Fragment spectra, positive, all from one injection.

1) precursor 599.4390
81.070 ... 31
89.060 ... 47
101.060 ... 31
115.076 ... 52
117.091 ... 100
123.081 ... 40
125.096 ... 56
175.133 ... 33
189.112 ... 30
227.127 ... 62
By mass alone: 125.096 C8H13O+, 123.081 C8H11O+, 117.091 C6H13O2+, 115.076 C6H11O2+, 101.060 C5H9O2+, 89.060 C4H9O2+, 81.070 C6H9+. Possible markers: 89.060 (polyethylene glycol unit). Observed at 282 s.

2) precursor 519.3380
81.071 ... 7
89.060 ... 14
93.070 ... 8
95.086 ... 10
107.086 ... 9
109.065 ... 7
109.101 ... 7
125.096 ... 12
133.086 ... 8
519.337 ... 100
By mass alone: 125.096 C8H13O+, 109.101 C8H13+, 109.065 C7H9O+, 107.086 C8H11+, 95.086 C7H11+, 93.070 C7H9+, 89.060 C4H9O2+, 81.071 C6H9+. Possible markers: 89.060 (polyethylene glycol unit). Observed at 282 s.

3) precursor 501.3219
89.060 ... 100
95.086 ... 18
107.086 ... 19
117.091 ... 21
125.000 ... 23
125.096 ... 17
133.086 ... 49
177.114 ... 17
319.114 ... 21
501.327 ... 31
Ion formula probably C30H45O6+. This ion alone may not settle the call. Observed at 286 s.
Assigned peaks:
125.096 C8H13O+
117.091 C6H13O2+
107.086 C8H11+
95.086 C7H11+

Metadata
Source given for the study: drinking fountain
Mass spectrometer: Q Exactive
Preparation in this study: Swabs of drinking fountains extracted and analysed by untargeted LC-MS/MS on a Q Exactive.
Material: drinking fountain swab
Setting: public drinking fountain
Project: Wide MS Course Human Habitat Group 5
